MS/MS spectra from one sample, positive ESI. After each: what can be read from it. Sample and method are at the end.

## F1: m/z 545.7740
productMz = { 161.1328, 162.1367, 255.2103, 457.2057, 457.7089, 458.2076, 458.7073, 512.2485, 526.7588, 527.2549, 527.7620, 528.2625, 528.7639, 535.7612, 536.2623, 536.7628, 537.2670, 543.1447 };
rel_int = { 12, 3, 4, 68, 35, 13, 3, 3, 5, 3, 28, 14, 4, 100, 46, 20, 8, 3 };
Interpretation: Mass differences fit H2O to 527.7620. Fragments with one fitting formula: 161.1328 C12H17+. Retention time: 4.2 min.

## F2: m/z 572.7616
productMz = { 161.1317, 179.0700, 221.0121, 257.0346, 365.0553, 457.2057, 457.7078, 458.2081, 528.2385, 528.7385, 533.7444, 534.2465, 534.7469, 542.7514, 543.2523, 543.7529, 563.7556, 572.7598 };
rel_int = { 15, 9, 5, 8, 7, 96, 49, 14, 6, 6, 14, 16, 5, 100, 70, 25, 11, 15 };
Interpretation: Mass differences fit CH2O to 542.7514. Fragments with one fitting formula: 161.1317 C12H17+. Retention time: 4.3 min.

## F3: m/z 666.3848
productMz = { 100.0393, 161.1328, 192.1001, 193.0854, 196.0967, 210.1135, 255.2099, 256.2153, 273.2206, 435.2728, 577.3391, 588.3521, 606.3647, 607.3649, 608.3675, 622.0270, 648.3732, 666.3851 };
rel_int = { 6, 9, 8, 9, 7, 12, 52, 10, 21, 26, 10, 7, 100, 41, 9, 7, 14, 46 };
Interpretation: Mass differences fit H2O to 648.3732, C2H4O2 to 606.3647. Best ion formula, uncertain: C35H56NO11+. Retention time: 4.3 min.
Ranked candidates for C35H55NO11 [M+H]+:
CC(=O)OC1CC(C(=O)O)CNC12OC1CC3C4CCC5CC(OC6OC(CO)C(O)C(O)C6O)CCC5(C)C4CCC3(C)C1C2C (in silico) 11%
none of these 89%

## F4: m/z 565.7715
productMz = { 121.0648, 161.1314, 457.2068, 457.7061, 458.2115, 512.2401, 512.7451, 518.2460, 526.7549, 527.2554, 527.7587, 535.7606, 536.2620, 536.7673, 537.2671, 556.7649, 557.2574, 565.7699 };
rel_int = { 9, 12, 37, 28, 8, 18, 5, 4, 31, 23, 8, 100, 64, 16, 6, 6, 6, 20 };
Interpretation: Mass differences fit CH2O to 535.7606. Fragments with one fitting formula: 161.1314 C12H17+, 121.0648 C8H9O+. Retention time: 4.4 min.

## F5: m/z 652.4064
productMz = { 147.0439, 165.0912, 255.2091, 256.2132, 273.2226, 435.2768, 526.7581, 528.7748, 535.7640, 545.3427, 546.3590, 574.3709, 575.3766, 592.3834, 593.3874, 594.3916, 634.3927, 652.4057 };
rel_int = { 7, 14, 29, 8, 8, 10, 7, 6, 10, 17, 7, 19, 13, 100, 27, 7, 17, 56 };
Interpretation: Mass differences fit H2O to 634.3927, C2H4O2 to 592.3834. Ion C35H58NO10+, likely [M+H]+ of C35H57NO10; structure open. Retention time: 4.4 min.
Ranked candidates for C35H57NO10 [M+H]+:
CC(=O)OC1CC(CO)CNC12OC1CC3C4CCC5CC(OC6OC(CO)C(O)C(O)C6O)CCC5(C)C4CCC3(C)C1C2C (in silico) 21%
none of these 79%

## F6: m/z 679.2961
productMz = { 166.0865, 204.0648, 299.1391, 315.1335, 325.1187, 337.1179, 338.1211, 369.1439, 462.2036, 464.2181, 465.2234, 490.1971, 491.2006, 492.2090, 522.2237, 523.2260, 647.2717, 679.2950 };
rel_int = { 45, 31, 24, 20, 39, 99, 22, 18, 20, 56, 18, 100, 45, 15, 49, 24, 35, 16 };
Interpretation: [M+H]+ of C35H42N4O10; best candidate, uncertain: Hv-NCC-1, COC(=O)C1C(=O)c2c([nH]c(Cc3[nH]c(C=O)c(C)c3CCO)c2C)C1c1[nH]c(CC2NC(=O)C(C(O)CO)=C2C)c(C)c1CCC(=O)O. Retention time: 4.5 min.
Ranked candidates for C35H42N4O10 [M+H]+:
Hv-NCC-1, COC(=O)C1C(=O)c2c([nH]c(Cc3[nH]c(C=O)c(C)c3CCO)c2C)C1c1[nH]c(CC2NC(=O)C(C(O)CO)=C2C)c(C)c1CCC(=O)O 69%
none of these 31%

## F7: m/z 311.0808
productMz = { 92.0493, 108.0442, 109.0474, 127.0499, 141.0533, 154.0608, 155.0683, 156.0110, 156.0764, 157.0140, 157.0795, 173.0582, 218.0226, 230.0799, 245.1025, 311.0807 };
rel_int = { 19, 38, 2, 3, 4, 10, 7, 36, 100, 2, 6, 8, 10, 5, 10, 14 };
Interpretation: [M+H]+ of C12H14N4O4S, probably Sulfadimethoxine, COc1cc(NS(=O)(=O)c2ccc(N)cc2)nc(OC)n1. Retention time: 4.6 min.
Ranked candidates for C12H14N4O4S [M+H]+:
Sulfadimethoxine, COc1cc(NS(=O)(=O)c2ccc(N)cc2)nc(OC)n1 79%
sulphamoprine, COc1cc(OC)nc(NS(=O)(=O)c2ccc(N)cc2)n1 9%
Sulfadoxine, COc1ncnc(NS(=O)(=O)c2ccc(N)cc2)c1OC 5%
none of these 7%

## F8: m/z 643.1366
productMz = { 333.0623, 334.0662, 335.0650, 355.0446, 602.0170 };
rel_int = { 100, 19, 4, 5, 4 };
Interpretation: Best ion formula, uncertain: C24H28N8NaO8S2+. Retention time: 4.6 min.

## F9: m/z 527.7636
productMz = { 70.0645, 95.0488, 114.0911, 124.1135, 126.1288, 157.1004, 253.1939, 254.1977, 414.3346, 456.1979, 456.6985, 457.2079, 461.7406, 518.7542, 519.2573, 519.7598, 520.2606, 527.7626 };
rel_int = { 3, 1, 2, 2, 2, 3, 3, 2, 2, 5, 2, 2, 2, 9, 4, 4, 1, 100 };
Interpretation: Fragments with one fitting formula: 157.1004 C12H13+, 114.0911 C6H12NO+, 70.0645 C4H8N+. Often a marker: 70.0645 (proline immonium); isomers are possible. Retention time: 4.6 min.

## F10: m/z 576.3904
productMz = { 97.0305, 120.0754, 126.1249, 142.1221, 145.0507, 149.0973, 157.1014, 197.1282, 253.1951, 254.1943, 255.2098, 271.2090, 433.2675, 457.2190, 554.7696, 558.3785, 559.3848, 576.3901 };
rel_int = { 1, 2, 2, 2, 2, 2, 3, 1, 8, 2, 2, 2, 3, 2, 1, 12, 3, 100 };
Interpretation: Mass differences fit H2O to 558.3785. [M+H]+ of C33H53NO7; a weak lead is 3beta-{O-glucopyranosyloxy}-22alphaN-spirosol-5-ene, CC1CCC2(NC1)OC1CC3C4CC=C5CC(OC6OC(CO)C(O)C(O)C6O)CCC5(C)C4CCC3(C)C1C2C or something close to it. A better scan would help confirm this. Retention time: 4.6 min.
Ranked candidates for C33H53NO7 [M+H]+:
3beta-{O-glucopyranosyloxy}-22alphaN-spirosol-5-ene, CC1CCC2(NC1)OC1CC3C4CC=C5CC(OC6OC(CO)C(O)C(O)C6O)CCC5(C)C4CCC3(C)C1C2C 51%
none of these 49%

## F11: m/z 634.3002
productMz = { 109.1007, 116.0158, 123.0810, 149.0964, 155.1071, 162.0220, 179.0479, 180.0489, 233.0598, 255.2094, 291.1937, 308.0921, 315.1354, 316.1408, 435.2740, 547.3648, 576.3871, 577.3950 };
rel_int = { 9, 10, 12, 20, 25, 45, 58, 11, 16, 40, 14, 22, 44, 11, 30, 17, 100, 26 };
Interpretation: Fragments with one fitting formula: 155.1071 C9H15O2+, 149.0964 C10H13O+, 123.0810 C8H11O+, 109.1007 C8H13+. Retention time: 4.6 min.

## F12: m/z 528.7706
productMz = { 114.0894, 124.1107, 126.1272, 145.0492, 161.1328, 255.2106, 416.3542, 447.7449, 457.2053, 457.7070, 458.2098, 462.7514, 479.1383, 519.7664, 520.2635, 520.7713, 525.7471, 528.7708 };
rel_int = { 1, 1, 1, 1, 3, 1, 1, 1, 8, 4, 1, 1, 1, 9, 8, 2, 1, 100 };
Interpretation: Fragments with one fitting formula: 161.1328 C12H17+, 126.1272 C8H16N+. Retention time: 4.6 min.

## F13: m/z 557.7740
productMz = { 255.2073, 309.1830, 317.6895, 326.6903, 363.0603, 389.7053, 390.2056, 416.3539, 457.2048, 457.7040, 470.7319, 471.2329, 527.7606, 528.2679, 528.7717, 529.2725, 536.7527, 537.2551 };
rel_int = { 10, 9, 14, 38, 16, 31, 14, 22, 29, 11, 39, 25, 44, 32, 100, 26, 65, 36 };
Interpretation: Mass differences fit CH2O to 527.7606. Retention time: 4.7 min.

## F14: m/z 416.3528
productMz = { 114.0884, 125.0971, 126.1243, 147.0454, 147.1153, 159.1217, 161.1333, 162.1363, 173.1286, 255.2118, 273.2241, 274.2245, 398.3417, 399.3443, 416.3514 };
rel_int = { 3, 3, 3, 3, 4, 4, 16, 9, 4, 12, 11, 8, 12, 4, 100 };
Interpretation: Mass differences fit H2O to 398.3417. Ion formula C27H46NO2+; adduct and structure open. May be an in-source fragment. Retention time: 4.7 min.

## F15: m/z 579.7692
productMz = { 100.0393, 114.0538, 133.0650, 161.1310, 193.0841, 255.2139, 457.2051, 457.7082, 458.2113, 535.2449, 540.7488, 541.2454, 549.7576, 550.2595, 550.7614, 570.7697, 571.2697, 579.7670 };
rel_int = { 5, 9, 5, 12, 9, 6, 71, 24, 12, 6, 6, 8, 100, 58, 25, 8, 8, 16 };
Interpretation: Mass differences fit CH2O to 549.7576. Fragments with one fitting formula: 100.0393 C4H6NO2+. Retention time: 4.7 min.

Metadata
Source given for the study: food metagenome
Instrument: maXis
Method: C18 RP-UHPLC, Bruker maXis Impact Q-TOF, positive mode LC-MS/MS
Extract: ethanol
Material: food and beverage
Project: Global Foodomics dataset 3500
MassIVE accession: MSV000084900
